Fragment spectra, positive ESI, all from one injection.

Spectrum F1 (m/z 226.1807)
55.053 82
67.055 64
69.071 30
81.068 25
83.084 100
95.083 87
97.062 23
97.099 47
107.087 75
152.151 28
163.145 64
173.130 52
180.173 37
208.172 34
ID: The ion is C13H24NO2+. This scan alone may not settle the call. Eluted at 1267 s.
Candidates, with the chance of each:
13-amino-13-oxotridecanoic acid, NC(=O)CCCCCCCCCCCC(=O)O as [M+H-H2O]+ (in silico) (8%)
azacyclotetradecane-2,14-dione, O=C1CCCCCCCCCCCC(=O)N1 as [M+H]+ (3%)
12-(methylamino)-12-oxododecanoic acid, CNC(=O)CCCCCCCCCCC(=O)O as [M+H-H2O]+ (3%)
something else (86%)
Peak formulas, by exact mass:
m/z 180.173 C12H22N+ (loss of CH2O2)
m/z 173.130 C13H17+ (loss of 2 H2O + NH3)
m/z 83.084 C6H11+ (loss of C7H13NO2)
m/z 81.068 C6H9+ (loss of C7H15NO2)
m/z 69.071 C5H9+ (loss of C8H15NO2)
m/z 67.055 C5H7+ (loss of C8H17NO2)
m/z 55.053 C4H7+ (loss of C9H17NO2)

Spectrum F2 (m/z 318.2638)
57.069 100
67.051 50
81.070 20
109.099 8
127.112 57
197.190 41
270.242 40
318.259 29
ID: Fragments with one fitting formula: 81.070 C6H9+, 57.069 C4H9+. No confident formula. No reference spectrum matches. Eluted at 1272 s.

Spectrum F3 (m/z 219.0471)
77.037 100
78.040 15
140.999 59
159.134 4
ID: [M+H]+ of C12H10O2S, probably Diphenylsulfone, O=S(=O)(c1ccccc1)c1ccccc1. Eluted at 1273 s.
Candidates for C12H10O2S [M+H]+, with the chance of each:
Diphenylsulfone, O=S(=O)(c1ccccc1)c1ccccc1 (83%)
O=S(=O)(C=C1C=CC=C1)C=C1C=CC=C1 (4%)
something else (13%)
Peak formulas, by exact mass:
m/z 140.999 C6H5O2S+ (loss of C6H6)
m/z 77.037 C6H5+ phenyl

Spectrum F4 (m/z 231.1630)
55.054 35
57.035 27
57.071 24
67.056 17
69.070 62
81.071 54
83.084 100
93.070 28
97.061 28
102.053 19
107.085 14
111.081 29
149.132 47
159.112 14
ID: Fragments with one fitting formula: 81.071 C6H9+, 69.070 C5H9+, 57.071 C4H9+, 55.054 C4H7+. No confident formula. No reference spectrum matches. Eluted at 1274 s.

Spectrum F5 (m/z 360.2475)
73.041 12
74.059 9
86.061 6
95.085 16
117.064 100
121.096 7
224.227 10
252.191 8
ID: Fragments with one fitting formula: 95.085 C7H11+, 86.061 C4H8NO+, 74.059 C3H8NO+. No confident formula. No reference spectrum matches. Eluted at 1295 s.

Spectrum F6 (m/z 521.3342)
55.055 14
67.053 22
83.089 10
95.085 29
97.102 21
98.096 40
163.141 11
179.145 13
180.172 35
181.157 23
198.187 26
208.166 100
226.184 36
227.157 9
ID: Fragments with one fitting formula: 98.096 C6H12N+, 97.102 C7H13+, 95.085 C7H11+, 55.055 C4H7+. No confident formula. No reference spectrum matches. Eluted at 1322 s.

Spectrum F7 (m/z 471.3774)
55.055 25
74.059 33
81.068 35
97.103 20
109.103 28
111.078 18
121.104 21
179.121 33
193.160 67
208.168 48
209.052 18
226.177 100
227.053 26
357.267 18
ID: Fragments with one fitting formula: 74.059 C3H8NO+, 55.055 C4H7+. No confident formula. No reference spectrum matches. Eluted at 1327 s.

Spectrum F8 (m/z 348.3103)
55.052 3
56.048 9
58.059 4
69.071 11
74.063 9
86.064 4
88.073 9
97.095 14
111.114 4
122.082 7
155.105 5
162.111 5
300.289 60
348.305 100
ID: Fragments with one fitting formula: 69.071 C5H9+, 56.048 C3H6N+. Tentative formulas, best first: C19H42NO4+ 0.36. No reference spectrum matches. Eluted at 1328 s.

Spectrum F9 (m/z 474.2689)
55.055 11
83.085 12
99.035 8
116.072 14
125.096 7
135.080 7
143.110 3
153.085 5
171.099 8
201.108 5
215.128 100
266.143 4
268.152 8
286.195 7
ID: Best ion formula, uncertain: C23H40NO9+. Another ion of the same compound would help confirm this. Eluted at 1338 s.
Peak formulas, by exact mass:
m/z 268.152 C14H22NO4+
m/z 215.128 C11H19O4+
m/z 171.099 C9H15O3+
m/z 135.080 C9H11O+
m/z 125.096 C8H13O+
m/z 83.085 C6H11+
m/z 55.055 C4H7+

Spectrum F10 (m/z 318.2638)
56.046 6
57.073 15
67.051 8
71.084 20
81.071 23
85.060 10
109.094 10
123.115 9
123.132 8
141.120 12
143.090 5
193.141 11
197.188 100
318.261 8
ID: Tentative formulas, best first: C17H36NO4+ 0.52. If C17H36NO4+: peaks explained: 197.188 C13H25O+, 193.141 C9H21O4+, 123.115 C9H15+, 81.071 C6H9+, 71.084 C5H11+. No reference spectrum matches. Eluted at 1339 s.

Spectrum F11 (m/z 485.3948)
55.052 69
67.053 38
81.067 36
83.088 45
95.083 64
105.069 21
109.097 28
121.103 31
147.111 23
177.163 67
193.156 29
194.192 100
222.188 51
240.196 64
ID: Fragments with one fitting formula: 147.111 C6H15N2O2+, 55.052 C4H7+. No confident formula. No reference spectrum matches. Eluted at 1348 s.

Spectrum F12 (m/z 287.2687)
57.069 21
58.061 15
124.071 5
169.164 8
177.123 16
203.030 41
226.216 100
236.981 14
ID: Best ion formula, uncertain: C16H35N2O2+. Eluted at 1392 s.
Peak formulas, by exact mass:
m/z 226.216 C14H28NO+ (loss of C2H7NO)
m/z 57.069 C4H9+

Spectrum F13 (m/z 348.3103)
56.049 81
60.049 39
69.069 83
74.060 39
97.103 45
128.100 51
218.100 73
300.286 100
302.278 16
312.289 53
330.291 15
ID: Mass differences fit 2 H2O to 312.289. Fragments with one fitting formula: 74.060 C3H8NO+, 69.069 C5H9+, 56.049 C3H6N+. Tentative formulas, best first: C19H42NO4+ 0.24. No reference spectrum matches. Eluted at 1412 s.

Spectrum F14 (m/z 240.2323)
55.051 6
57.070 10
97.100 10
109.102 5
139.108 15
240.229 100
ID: The ion is C15H30NO+. Eluted at 1433 s.
Peak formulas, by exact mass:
m/z 240.229 precursor
m/z 109.102 C8H13+ (loss of C7H17NO)
m/z 97.100 C7H13+ (loss of C8H17NO)
m/z 57.070 C4H9+ (loss of C11H21NO)

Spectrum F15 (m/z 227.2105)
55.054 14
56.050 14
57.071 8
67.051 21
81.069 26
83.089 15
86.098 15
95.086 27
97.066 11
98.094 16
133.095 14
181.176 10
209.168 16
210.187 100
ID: The ion is C13H27N2O+. This scan alone may not settle the call. Eluted at 1438 s.

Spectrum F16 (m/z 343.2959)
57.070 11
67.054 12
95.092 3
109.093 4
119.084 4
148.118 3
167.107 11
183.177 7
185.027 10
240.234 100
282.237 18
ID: The ion is C19H39N2O3+. Eluted at 1459 s.

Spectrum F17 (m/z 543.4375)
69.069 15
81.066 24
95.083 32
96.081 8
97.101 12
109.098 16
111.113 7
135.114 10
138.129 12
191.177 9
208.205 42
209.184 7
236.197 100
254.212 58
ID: Best ion formula, uncertain: C30H59N2O6+. This scan alone may not settle the call. Eluted at 1465 s.
Peak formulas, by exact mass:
m/z 254.212 C15H28NO2+
m/z 208.205 C14H26N+
m/z 191.177 C14H23+
m/z 135.114 C5H15N2O2+
m/z 97.101 C7H13+
m/z 96.081 C6H10N+
m/z 95.083 C7H11+
m/z 69.069 C5H9+

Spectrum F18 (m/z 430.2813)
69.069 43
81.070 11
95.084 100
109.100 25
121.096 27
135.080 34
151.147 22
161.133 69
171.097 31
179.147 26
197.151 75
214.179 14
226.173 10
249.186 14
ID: Fragments with one fitting formula: 81.070 C6H9+, 69.069 C5H9+. No confident formula. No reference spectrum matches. Eluted at 1465 s.

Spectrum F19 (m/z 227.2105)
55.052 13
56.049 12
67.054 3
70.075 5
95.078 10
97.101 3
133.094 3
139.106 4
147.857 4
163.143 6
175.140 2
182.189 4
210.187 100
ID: Best ion formula, uncertain: C13H27N2O+. This scan alone may not settle the call. Eluted at 1488 s.

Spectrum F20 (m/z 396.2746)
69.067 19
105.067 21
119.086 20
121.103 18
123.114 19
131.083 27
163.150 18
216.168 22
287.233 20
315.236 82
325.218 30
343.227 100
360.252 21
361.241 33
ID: Best ion formula, uncertain: C22H38NO5+. Eluted at 1500 s.
Peak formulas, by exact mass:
m/z 360.252 C22H34NO3+ (loss of 2 H2O)
m/z 343.227 C22H31O3+ (loss of 2 H2O + NH3)
m/z 287.233 C20H31O+ (loss of C2H7NO4)
m/z 131.083 C10H11+
m/z 119.086 C9H11+

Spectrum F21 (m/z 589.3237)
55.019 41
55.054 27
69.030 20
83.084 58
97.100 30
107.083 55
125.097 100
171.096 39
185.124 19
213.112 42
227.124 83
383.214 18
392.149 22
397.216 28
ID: Fragments with one fitting formula: 125.097 C8H13O+, 97.100 C7H13+, 83.084 C6H11+, 55.054 C4H7+, 55.019 C3H3O+. No confident formula. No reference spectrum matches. Eluted at 1519 s.

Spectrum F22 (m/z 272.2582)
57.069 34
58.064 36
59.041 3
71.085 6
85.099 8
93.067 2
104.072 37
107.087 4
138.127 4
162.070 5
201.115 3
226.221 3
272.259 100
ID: Best ion formula, uncertain: C16H34NO2+. This scan alone may not settle the call. Eluted at 1525 s.
Peak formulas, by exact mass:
m/z 272.259 precursor
m/z 138.127 C9H16N+ (loss of C7H18O2)
m/z 71.085 C5H11+
m/z 58.064 C3H8N+
m/z 57.069 C4H9+

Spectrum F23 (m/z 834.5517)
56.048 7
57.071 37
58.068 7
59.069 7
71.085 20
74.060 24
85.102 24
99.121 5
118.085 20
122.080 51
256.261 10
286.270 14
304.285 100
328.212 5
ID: Fragments with one fitting formula: 122.080 C4H12NO3+, 118.085 C5H12NO2+, 85.102 C6H13+, 74.060 C3H8NO+, 71.085 C5H11+, 57.071 C4H9+, 56.048 C3H6N+. No confident formula. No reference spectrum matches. Eluted at 1525 s.

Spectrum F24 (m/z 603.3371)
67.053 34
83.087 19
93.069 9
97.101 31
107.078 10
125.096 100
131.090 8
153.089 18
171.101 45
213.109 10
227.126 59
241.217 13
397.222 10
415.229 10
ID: Best ion formula, uncertain: C30H51O12+. Eluted at 1537 s.
Peak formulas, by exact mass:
m/z 415.229 C21H35O8+ (loss of C9H16O4)
m/z 397.222 C21H33O7+
m/z 241.217 C15H29O2+
m/z 227.126 C12H19O4+
m/z 213.109 C11H17O4+
m/z 171.101 C9H15O3+
m/z 153.089 C9H13O2+
m/z 125.096 C8H13O+
m/z 97.101 C7H13+
m/z 93.069 C7H9+
m/z 83.087 C6H11+
m/z 67.053 C5H7+

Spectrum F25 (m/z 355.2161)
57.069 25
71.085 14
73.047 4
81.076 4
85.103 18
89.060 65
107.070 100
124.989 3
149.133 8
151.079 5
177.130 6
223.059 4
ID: [M+H]+ of C16H34O6S; probably 2-(2-dodecoxyethoxy)ethyl hydrogen sulfate, CCCCCCCCCCCCOCCOCCOS(=O)(=O)O or a near isomer. Class: Organic sulfuric acids and derivatives. Eluted at 1548 s.
Candidates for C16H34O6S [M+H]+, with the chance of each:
2-(2-dodecoxyethoxy)ethyl hydrogen sulfate, CCCCCCCCCCCCOCCOCCOS(=O)(=O)O (71%)
something else (29%)
Peak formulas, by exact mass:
m/z 177.130 C9H21OS+ (loss of C7H14O5)
m/z 151.079 C6H15O2S+
m/z 107.070 C4H11O3+
m/z 89.060 C4H9O2+
m/z 71.085 C5H11+
m/z 57.069 C4H9+

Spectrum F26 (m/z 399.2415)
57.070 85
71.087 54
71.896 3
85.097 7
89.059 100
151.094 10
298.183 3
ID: Fragments with one fitting formula: 89.059 C4H9O2+, 57.070 C4H9+. Commonly read as 89.059 (polyethylene glycol unit), though other structures fit. No confident formula. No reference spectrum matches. Eluted at 1553 s.

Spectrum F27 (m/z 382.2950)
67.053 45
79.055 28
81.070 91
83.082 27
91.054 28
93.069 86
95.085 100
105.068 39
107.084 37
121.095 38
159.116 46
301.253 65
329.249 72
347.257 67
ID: Best ion formula, uncertain: C22H40NO4+. Eluted at 1555 s.
Peak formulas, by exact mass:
m/z 347.257 C22H35O3+ (loss of H2O + NH3)
m/z 329.249 C22H33O2+ (loss of 2 H2O + NH3)
m/z 301.253 C21H33O+ (loss of CH7NO3)
m/z 159.116 C12H15+
m/z 107.084 C8H11+
m/z 105.068 C8H9+
m/z 95.085 C7H11+
m/z 93.069 C7H9+
m/z 91.054 C7H7+
m/z 81.070 C6H9+
m/z 79.055 C6H7+
m/z 67.053 C5H7+

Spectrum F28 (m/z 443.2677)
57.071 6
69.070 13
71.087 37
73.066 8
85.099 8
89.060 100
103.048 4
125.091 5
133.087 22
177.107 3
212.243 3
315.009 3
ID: Best ion formula, uncertain: C20H43O8S+. Another ion of the same compound would help confirm this. Eluted at 1556 s.
Peak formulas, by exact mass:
m/z 133.087 C6H13O3+
m/z 89.060 C4H9O2+
m/z 85.099 C6H13+
m/z 73.066 C4H9O+
m/z 69.070 C5H9+
m/z 57.071 C4H9+

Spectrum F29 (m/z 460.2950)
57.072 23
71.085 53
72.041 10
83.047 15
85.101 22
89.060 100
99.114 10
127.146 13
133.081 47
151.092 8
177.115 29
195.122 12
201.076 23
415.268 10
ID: Best ion formula, uncertain: C20H46NO8S+. Class: Organic sulfuric acids and derivatives. Eluted at 1557 s.
Peak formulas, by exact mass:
m/z 201.076 C9H13O5+
m/z 195.122 C8H19O5+
m/z 89.060 C4H9O2+
m/z 85.101 C6H13+
m/z 83.047 C5H7O+
m/z 71.085 C5H11+

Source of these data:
Sample origin: Vibrio cholerae
Mass spectrometer: 6530A Q-TOF LC/MS
Preparation in this study: Cells washed with PBS, extracted with methanol:acetonitrile:ethyl acetate (1:1:1) by sonication, resuspended in water:acetonitrile 80:20. Nano-LC C18 with Q-TOF 6530 in positive mode, data-dependent MS2.
Medium: Lysogeny Broth
Strain: O1 El Tor A1552 smooth variant
Data set: Vibrio cholerae in planktonic and biofilm growth modes exposed to Ag nanoparticles
